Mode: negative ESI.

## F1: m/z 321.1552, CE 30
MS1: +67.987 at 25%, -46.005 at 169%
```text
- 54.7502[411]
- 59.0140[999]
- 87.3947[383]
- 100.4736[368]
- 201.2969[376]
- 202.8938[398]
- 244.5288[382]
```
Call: Ion formula probably C14H25O8-. This scan alone may not settle the call. Much of the strong signal is not assigned to this ion. RT = 4.4 min

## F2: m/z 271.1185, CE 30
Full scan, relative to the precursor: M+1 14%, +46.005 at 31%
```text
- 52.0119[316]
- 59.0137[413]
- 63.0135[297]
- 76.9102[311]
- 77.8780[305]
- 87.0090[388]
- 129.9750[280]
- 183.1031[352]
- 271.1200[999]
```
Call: Ion formula probably C13H19O6-. RT = 4.4 min

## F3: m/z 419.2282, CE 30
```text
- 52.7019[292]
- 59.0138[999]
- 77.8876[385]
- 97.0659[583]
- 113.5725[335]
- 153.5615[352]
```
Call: Ion formula probably C20H35O9-. The spectrum may be mixed. RT = 4.5 min.
Peak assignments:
  m/z 97.0659 C6H9O-
  m/z 59.0138 C2H3O2-

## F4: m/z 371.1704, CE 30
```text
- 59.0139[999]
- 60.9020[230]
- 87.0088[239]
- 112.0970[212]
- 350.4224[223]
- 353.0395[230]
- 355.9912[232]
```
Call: Ion formula C18H27O8-; adduct and structure open. This scan alone may not settle the call. The spectrum may be mixed. RT = 4.5 min.
Peak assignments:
  m/z 87.0088 C3H3O3-
  m/z 59.0139 C2H3O2-

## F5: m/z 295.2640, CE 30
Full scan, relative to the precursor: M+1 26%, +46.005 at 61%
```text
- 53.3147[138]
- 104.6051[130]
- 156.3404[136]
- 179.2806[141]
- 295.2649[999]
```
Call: Ion formula probably C19H35O2-. This scan alone may not settle the call. RT = 4.5 min

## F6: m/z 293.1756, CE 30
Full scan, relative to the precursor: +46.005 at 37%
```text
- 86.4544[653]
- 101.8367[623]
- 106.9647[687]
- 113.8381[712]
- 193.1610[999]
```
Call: Ion formula probably C17H25O4-. Much of the strong signal is not assigned to this ion. RT = 4.5 min

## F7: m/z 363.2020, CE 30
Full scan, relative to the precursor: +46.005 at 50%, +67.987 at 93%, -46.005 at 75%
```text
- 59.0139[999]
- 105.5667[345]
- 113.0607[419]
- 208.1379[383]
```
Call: Ion formula probably C17H31O8-. RT = 4.5 min.
Peak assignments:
  m/z 113.0607 C6H9O2-
  m/z 59.0139 C2H3O2-

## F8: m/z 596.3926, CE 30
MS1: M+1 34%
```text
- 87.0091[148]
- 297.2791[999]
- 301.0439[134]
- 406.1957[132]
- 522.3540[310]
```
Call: A weak lead: LPC 19:0, C27H56NO7P, [M+CH3COO]-. RT = 4.5 min.
Peak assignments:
  m/z 297.2791 C19H37O2-
  m/z 87.0091 C3H3O3-

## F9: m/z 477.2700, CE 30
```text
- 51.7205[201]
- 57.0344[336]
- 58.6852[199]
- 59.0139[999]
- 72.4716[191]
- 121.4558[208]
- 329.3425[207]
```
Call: Ion formula probably C23H41O10-. The spectrum may be mixed. RT = 4.5 min.
Peak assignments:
  m/z 59.0139 C2H3O2-
  m/z 57.0344 C3H5O-

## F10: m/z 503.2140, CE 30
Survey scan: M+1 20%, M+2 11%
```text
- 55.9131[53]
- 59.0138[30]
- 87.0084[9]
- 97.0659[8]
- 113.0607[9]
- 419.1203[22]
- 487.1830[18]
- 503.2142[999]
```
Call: No confident formula. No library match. RT = 4.5 min

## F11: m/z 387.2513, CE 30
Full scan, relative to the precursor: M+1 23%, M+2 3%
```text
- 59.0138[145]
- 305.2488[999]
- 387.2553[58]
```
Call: Ion formula probably C24H35O4-. RT = 4.5 min.
Peak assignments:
  m/z 387.2553 C24H35O4- (precursor)
  m/z 305.2488 C20H33O2-
  m/z 59.0138 C2H3O2-

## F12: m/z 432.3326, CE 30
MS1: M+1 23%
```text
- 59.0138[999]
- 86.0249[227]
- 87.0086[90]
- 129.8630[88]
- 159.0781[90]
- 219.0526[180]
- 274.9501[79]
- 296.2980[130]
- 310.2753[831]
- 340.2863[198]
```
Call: Ion formula probably C23H46NO6-. This scan alone may not settle the call. RT = 4.5 min.
Peak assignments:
  m/z 340.2863 C20H38NO3-
  m/z 310.2753 C19H36NO2-
  m/z 87.0086 C3H3O3-
  m/z 86.0249 C3H4NO2-
  m/z 59.0138 C2H3O2-

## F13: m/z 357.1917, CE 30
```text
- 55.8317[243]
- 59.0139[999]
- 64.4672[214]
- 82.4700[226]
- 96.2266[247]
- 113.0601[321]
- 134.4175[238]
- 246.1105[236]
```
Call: Ion formula C18H29O7-; adduct and structure open. The spectrum may be mixed. RT = 4.5 min.
Peak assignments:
  m/z 113.0601 C6H9O2-
  m/z 59.0139 C2H3O2-

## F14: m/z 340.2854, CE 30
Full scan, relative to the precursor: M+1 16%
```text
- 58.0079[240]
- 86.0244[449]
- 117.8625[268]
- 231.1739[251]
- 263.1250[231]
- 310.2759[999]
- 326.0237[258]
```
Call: Mass differences fit CH2O to 310.2759. Formula candidates: C20H38NO3- (score 0.78, explains 40%). Top candidate: [M-H]- of C20H39NO3. Assuming C20H38NO3-: fragments: 310.2759 C19H36NO2-, 86.0244 C3H4NO2-. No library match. RT = 4.5 min

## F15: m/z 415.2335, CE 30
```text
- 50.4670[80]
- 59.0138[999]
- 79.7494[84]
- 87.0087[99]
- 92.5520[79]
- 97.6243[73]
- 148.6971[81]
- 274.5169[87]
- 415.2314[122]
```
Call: Ion formula C21H35O8-; adduct and structure open. The spectrum may be mixed. RT = 4.5 min.
Peak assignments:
  m/z 415.2314 C21H35O8- (precursor)
  m/z 87.0087 C3H3O3-
  m/z 59.0138 C2H3O2-

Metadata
Species: Caenorhabditis elegans
Acquired on: Thermo Orbitrap ID-X Tribrid
Medium: NGM plates with OP50, 51 mM NaCl
Material: whole worms (day 1 adults)
Method: negative mode lipidomics, C18
Time: day 1 adult
Genotype: wild type
Run details: sample source: C.Elegans tissue
Title: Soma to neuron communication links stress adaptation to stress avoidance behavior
